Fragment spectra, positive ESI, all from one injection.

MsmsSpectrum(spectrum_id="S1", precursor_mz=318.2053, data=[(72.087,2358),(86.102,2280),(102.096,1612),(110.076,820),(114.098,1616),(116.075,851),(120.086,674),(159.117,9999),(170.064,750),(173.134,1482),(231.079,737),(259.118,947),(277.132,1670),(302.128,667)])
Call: C14H28N3O5+; most likely C14H27N3O5 as [M+H]+. No structure assigned. Class: Carboxylic acids and derivatives. A better scan would help confirm this. Confidence 0.88. It comes off at 2.9 min.
Candidates for C14H27N3O5 [M+H]+, with the chance of each: 0.11 Ser-Val-Leu, CC(C)CC(NC(=O)C(NC(=O)C(N)CO)C(C)C)C(=O)O | 0.06 Ser-Val-Ile, CCC(C)C(NC(=O)C(NC(=O)C(N)CO)C(C)C)C(=O)O | 0.83 other

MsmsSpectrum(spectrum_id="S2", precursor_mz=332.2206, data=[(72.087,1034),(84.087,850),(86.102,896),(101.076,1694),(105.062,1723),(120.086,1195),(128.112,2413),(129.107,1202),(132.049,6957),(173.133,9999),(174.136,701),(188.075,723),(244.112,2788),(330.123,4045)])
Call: C15H30N3O5+; most likely C15H29N3O5 as [M+H]+. No structure assigned. Some main peaks are unassigned, so the spectrum may be mixed. It comes off at 2.9 min.

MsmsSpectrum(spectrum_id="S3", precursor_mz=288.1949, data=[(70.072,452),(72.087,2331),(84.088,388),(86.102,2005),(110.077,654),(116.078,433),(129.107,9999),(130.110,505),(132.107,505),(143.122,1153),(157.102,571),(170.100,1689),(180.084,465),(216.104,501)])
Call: C13H26N3O4+; most likely C13H25N3O4 as [M+H]+. No structure assigned. Some main peaks are unassigned, so the spectrum may be mixed. It comes off at 2.9 min.

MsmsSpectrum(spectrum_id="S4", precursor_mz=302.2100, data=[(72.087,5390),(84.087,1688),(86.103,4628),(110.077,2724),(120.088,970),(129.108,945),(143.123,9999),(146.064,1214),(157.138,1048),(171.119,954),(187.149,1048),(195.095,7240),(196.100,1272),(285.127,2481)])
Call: Best ion formula, uncertain: C14H28N3O4+. A better scan would help confirm this. Some main peaks are unassigned, so the spectrum may be mixed. It comes off at 3.0 min.

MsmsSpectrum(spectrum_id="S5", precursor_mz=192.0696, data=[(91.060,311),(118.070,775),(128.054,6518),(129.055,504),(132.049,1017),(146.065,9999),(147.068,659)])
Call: Precursor loses CH2O2 to 146.065, C2H4O2 to 132.049, CH2O2 + H2O to 128.054. Tentatively N-acetyl-dl-methionine, CSCCC(NC(C)=O)C(=O)O (C7H13NO3S, [M+H]+). Class: Carboxylic acids and derivatives. Confidence 0.52. It comes off at 3.0 min.
Candidates for C7H13NO3S [M+H]+, with the chance of each: 0.52 N-acetyl-dl-methionine, CSCCC(NC(C)=O)C(=O)O | 0.05 CC(=O)CNC(CCS)C(=O)O | 0.43 other

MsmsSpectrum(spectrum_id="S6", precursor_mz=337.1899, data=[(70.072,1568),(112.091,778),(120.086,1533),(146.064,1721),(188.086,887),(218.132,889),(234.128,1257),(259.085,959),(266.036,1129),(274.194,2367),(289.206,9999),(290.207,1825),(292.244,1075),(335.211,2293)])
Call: Best ion formula, uncertain: C16H25N4O4+. A better scan would help confirm this. Some main peaks are unassigned, so the spectrum may be mixed. It comes off at 3.1 min.

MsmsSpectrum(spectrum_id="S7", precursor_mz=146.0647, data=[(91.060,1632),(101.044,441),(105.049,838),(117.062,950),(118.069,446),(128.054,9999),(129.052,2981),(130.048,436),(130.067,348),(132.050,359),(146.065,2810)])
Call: Precursor loses H2O to 128.054. C6H12NOS+; most likely C6H11NOS as [M+H]+. No structure assigned. A better scan would help confirm this. Confidence 0.82. It comes off at 3.1 min.

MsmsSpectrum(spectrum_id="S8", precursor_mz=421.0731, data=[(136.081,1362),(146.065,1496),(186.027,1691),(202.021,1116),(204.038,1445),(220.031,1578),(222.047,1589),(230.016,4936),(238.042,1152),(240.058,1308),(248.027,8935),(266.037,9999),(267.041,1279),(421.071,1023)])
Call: Ranked ion formulas (unconfirmed): C18H17N2O8S+ (score 0.11, explains 93%). It comes off at 3.1 min.

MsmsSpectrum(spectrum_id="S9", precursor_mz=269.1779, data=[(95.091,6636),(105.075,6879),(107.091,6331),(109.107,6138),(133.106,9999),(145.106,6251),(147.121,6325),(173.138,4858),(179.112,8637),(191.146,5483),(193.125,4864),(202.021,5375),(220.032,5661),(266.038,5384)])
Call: Best ion formula, uncertain: C15H25O4+. A better scan would help confirm this. Some main peaks are unassigned, so the spectrum may be mixed. It comes off at 3.1 min.

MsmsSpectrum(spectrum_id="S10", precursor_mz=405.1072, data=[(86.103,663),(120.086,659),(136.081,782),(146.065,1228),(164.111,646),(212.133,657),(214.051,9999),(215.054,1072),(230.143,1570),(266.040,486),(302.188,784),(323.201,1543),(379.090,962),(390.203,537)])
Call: Best ion formula, uncertain: C20H18N2NaO6+. Confidence 0.52. It comes off at 3.1 min.

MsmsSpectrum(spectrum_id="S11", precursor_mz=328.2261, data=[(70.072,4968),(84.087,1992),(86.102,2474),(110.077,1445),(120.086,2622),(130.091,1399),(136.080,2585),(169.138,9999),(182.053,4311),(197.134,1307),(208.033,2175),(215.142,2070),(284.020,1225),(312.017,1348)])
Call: Best ion formula, uncertain: C16H30N3O4+. A better scan would help confirm this. Some main peaks are unassigned, so the spectrum may be mixed. It comes off at 3.1 min.

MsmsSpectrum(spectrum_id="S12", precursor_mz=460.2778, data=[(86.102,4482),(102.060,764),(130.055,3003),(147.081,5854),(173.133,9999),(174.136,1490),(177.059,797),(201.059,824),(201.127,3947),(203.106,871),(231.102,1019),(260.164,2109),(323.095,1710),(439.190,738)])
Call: Best ion formula, uncertain: C20H38N5O7+. Confidence 0.64. It comes off at 3.1 min.

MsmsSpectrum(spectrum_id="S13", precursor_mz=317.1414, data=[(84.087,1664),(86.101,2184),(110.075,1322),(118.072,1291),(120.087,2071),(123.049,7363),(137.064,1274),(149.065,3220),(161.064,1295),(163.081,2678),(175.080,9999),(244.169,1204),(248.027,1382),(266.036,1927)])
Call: Composition C18H21O5+; not identified further. A better scan would help confirm this. Some main peaks are unassigned, so the spectrum may be mixed. It comes off at 3.2 min.

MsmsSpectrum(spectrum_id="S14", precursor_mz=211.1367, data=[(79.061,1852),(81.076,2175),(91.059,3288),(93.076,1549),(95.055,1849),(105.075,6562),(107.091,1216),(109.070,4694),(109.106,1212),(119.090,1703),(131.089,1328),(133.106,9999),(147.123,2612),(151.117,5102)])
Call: Precursor loses C2H4O2 to 151.117. It comes off at 3.2 min.

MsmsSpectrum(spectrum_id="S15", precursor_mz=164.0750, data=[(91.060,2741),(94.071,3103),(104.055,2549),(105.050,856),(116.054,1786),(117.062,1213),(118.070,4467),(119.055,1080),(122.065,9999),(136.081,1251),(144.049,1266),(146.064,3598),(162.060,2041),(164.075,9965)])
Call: Precursor loses H2O to 146.064, CO to 136.081, C2H2O to 122.065, CH2O2 to 118.070. Best ion formula, uncertain: C6H14NO2S+. A better scan would help confirm this. Confidence 0.88. It comes off at 3.2 min.

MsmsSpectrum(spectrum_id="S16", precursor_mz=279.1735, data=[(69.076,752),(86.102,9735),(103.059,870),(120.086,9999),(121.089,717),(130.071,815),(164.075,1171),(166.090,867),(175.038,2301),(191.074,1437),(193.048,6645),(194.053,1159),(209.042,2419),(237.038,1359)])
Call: Composition C15H23N2O3+; not identified further. A better scan would help confirm this. Some main peaks are unassigned, so the spectrum may be mixed. It comes off at 3.2 min.

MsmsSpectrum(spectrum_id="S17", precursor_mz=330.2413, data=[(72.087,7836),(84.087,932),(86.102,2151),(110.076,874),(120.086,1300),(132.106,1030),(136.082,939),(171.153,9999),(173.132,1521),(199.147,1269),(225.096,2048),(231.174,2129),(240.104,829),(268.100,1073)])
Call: Best ion formula, uncertain: C16H32N3O4+. Some main peaks are unassigned, so the spectrum may be mixed. It comes off at 3.2 min.

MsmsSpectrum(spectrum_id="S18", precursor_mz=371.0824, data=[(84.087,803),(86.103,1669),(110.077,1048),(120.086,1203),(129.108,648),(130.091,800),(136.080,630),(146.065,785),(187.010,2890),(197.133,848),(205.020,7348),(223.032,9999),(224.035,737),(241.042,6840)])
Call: Reads as metal adduct ion. A better scan would help confirm this. Confidence 0.77. It comes off at 3.3 min.

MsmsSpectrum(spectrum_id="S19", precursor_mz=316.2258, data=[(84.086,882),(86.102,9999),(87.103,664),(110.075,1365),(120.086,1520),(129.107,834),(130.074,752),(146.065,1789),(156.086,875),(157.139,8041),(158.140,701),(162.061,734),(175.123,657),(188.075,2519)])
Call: Best ion formula, uncertain: C15H30N3O4+. Some main peaks are unassigned, so the spectrum may be mixed. It comes off at 3.3 min.

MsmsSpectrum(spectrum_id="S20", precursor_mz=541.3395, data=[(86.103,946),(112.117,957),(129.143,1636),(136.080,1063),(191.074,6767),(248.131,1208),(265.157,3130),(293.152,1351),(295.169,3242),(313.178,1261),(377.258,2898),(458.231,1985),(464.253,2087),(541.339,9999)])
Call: Best ion formula, uncertain: C30H45N4O5+. A better scan would help confirm this. Confidence 0.73. It comes off at 3.3 min.

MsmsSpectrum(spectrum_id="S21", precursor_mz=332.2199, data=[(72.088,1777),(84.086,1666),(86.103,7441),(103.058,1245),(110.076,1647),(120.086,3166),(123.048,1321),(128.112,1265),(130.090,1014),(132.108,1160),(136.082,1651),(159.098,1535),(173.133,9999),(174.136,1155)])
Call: Best ion formula, uncertain: C15H30N3O5+. Some main peaks are unassigned, so the spectrum may be mixed. It comes off at 3.3 min.

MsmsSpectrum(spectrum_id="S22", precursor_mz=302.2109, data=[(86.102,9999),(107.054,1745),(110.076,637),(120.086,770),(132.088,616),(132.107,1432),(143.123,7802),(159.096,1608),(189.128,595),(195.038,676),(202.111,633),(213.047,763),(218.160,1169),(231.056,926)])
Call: Best ion formula, uncertain: C14H28N3O4+. Some main peaks are unassigned, so the spectrum may be mixed. It comes off at 3.3 min.

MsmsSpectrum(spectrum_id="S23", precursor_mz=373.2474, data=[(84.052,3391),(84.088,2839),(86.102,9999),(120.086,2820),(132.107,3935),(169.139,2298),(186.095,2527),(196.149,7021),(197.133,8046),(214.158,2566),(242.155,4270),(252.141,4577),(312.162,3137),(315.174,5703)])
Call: Best ion formula, uncertain: C17H33N4O5+. Some main peaks are unassigned, so the spectrum may be mixed. It comes off at 3.3 min.

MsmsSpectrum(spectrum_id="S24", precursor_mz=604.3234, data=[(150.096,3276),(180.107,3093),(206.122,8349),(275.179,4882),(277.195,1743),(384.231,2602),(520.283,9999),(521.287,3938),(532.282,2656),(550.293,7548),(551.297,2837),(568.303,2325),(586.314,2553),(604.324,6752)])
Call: Precursor loses H2O to 586.314, 2 H2O to 568.303, 3 H2O to 550.293. Ranked ion formulas (unconfirmed): C35H46N3O4S+ (score 0.12, explains 100%). It comes off at 3.4 min.

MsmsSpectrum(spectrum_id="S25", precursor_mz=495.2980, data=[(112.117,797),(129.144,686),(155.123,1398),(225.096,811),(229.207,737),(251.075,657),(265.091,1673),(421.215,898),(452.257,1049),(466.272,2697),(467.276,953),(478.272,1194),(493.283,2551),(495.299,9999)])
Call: Precursor loses NH3 to 478.272. C28H39N4O4+; most likely C28H38N4O4 as [M+H]+. No structure assigned. A better scan would help confirm this. Confidence 0.81. It comes off at 3.4 min.
Candidates for C28H38N4O4 [M+H]+, with the chance of each: 0.11 O=C1CC2NCCCNCCCCN(CCCN1)C(=O)CCc1ccc(O)c(c1)Oc1ccc2cc1 (in silico) | 0.03 O=C1CC2NCCCNCCCCN(CCCN1)C(=O)C(Cc1ccc(O)cc1)c1cc2ccc1O (in silico) | 0.86 other

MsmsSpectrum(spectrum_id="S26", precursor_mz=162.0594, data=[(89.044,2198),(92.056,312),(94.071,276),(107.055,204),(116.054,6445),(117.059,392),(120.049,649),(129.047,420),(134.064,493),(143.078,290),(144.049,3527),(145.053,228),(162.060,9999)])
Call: Precursor loses H2O to 144.049, C2H2O to 120.049, CH2O2 to 116.054. Composition C6H12NO2S+; not identified further. A better scan would help confirm this. Confidence 0.96. It comes off at 3.4 min.

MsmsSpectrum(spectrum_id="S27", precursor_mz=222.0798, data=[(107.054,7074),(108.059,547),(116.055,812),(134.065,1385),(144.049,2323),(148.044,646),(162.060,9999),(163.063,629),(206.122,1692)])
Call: Precursor loses C2H4O2 to 162.060. C8H16NO4S+; most likely C8H15NO4S as [M+H]+. No structure assigned. Confidence 0.80. It comes off at 3.4 min.

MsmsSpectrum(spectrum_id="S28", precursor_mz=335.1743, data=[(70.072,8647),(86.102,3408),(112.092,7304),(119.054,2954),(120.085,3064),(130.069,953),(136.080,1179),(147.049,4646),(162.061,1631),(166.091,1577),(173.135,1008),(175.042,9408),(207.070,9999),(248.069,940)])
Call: Best ion formula, uncertain: C16H23N4O4+. A better scan would help confirm this. Some main peaks are unassigned, so the spectrum may be mixed. It comes off at 3.4 min.

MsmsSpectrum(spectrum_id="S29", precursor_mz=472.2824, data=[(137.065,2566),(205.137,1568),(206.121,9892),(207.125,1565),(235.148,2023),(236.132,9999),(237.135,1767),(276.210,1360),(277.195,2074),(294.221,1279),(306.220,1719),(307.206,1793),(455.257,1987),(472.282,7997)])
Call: Precursor loses NH3 to 455.257. Best ion formula, uncertain: C26H38N3O5+. Confidence 0.64. It comes off at 3.4 min.
Candidates for C26H37N3O5 [M+H]+, with the chance of each: 0.07 COc1cc(CCC(=O)NCCCN(CCCCN)C(=O)CCc2ccc(O)cc2)ccc1O (in silico) | 0.03 COc1cc(CCC(=O)NCCCCNCCCNC(=O)CCc2ccc(O)cc2)ccc1O (in silico) | 0.90 other

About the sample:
Organism: Mus musculus
Instrument: impact
Sample metadata: latitude and longitude as deposited: 32.84 N, 117.26 W; method: LC-MS C18 positive ESI, maXis Impact; treatment: Trypanosoma cruzi infection (CL+Luc); extract: 50% methanol; material: feces; infection phase: post; time: day 24 post-infection; health: Chagas disease (infected)
